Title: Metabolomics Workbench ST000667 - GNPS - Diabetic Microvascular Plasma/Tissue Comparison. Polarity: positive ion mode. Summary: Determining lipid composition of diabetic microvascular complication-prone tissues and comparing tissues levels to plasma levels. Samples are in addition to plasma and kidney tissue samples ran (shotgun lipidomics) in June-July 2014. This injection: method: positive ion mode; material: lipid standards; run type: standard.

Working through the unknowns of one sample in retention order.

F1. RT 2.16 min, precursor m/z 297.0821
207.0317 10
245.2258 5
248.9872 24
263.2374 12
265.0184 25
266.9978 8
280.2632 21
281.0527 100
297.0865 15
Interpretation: Likely siloxane background ion.

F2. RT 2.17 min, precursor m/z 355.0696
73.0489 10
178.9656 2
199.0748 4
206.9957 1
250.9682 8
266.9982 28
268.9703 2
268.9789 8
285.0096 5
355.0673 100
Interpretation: Likely siloxane background ion.

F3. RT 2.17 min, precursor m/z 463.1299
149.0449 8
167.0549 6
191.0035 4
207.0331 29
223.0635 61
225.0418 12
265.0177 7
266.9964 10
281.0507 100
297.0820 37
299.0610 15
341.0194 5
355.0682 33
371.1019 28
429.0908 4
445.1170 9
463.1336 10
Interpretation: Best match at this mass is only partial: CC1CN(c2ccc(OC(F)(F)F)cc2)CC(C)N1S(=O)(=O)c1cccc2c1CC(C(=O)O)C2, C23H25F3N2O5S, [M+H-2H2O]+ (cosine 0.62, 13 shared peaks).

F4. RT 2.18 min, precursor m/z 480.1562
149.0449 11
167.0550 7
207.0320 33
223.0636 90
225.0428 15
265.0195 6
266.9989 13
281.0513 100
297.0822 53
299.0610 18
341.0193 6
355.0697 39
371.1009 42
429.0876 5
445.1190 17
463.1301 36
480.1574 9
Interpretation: Mass differences fit NH3 to 463.1301, H2O + NH3 to 445.1190. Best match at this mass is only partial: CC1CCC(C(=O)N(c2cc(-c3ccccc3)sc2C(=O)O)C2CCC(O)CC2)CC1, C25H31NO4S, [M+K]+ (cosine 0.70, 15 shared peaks).

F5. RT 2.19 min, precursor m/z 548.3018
119.0858 29 C9H11+
133.0656 5 C9H9O+
263.1262 11 C15H19O4+
397.2007 9 C24H29O5+
411.1772 7 C24H27O6+
531.2725 100 C33H39O6+
548.2993 19 C33H42NO6+ precursor
Interpretation: Ion C33H42NO6+, likely [M+NH4]+ of C33H38O6; structure open.

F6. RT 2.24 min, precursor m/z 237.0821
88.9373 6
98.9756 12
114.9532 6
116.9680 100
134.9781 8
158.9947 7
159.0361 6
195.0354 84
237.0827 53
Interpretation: Reads as calcium adduct ion (CaC8H21O3S+).

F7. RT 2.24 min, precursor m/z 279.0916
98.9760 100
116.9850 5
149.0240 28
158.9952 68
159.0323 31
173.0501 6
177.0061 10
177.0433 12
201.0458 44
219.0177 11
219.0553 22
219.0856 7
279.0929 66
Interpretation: The ion is C18H16OP+. Much of the strong signal is not assigned to this ion.

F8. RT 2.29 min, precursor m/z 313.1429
91.0555 78
149.0232 100 C8H5O3+
205.0861 23 C12H13O3+
239.0679 5 C15H11O3+
271.9461 5
295.2010 9
296.1886 6
313.1423 34 C19H21O4+ precursor
Interpretation: Tentatively Benzyl butyl phthalate, CCCCOC(=O)c1ccccc1C(=O)OCc1ccccc1 or a related isomer (C19H20O4, [M+H]+). Likely class: Benzene and substituted derivatives. A better scan would help confirm this.
Chance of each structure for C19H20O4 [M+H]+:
  Benzyl butyl phthalate, CCCCOC(=O)c1ccccc1C(=O)OCc1ccccc1 (0.70)
  not listed (0.30)

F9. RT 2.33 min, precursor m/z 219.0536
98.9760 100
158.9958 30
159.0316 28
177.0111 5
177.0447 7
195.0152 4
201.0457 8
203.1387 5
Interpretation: Likely metal adduct ion.

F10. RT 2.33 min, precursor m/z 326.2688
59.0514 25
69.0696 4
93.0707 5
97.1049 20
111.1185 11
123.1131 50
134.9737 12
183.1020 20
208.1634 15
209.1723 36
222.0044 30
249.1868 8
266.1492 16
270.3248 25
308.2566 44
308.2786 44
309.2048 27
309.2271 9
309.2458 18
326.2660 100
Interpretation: Best ion formula, uncertain: C19H36NO3+.

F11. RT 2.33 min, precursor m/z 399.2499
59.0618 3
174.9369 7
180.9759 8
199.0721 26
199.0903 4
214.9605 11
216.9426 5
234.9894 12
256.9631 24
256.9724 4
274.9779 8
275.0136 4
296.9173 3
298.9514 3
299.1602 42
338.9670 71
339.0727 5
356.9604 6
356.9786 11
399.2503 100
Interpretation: Best ion formula, uncertain: C18H40O7P+.

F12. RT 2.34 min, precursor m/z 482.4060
89.0605 6
133.0851 12
177.1112 5
195.1231 3 C8H19O5+
207.0292 3
209.0352 3
223.0625 3
225.0633 6
282.0447 3
283.0524 12
283.1747 67 C12H27O7+
299.0755 5
357.0632 3
447.1157 5
465.1205 10
465.3788 19 C25H53O7+
482.4030 100 C25H56NO7+ precursor
Interpretation: Ion C25H56NO7+, likely [M+NH4]+ of C25H52O7; structure open. Likely class: Organooxygen compounds.
Chance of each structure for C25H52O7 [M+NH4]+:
  CCCCCCCCCCCCCOCCOCCOCCOCCOCCOCCO (0.22)
  CCCCCCCCCCCC(C)OCCOCCOCCOCCOCCOCCO (in silico) (0.10)
  not listed (0.68)

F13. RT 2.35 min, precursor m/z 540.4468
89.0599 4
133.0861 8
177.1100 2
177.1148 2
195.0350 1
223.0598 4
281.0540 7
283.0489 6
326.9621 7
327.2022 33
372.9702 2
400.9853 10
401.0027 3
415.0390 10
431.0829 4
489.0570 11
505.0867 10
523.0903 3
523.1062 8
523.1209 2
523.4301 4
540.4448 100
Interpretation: Best ion formula, uncertain: C28H62NO8+. A better scan would help confirm this.

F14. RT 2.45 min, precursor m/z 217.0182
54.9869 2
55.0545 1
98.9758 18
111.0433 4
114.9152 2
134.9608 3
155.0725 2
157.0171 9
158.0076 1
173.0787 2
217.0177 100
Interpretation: Likely metal adduct ion.

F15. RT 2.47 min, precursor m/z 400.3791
199.0737 5
300.1676 6
311.2942 100 C20H39O2+
400.3772 98 C24H50NO3+ precursor
Interpretation: Tentatively 2-hydroxyethyl-dimethyl-(2-octadecanoyloxyethyl)azanium, CCCCCCCCCCCCCCCCCC(=O)OCC[N+](C)(C)CCO or a related isomer (C24H50NO3, [M]+).
Chance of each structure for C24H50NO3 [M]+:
  2-hydroxyethyl-dimethyl-(2-octadecanoyloxyethyl)azanium, CCCCCCCCCCCCCCCCCC(=O)OCC[N+](C)(C)CCO (0.50)
  not listed (0.50)
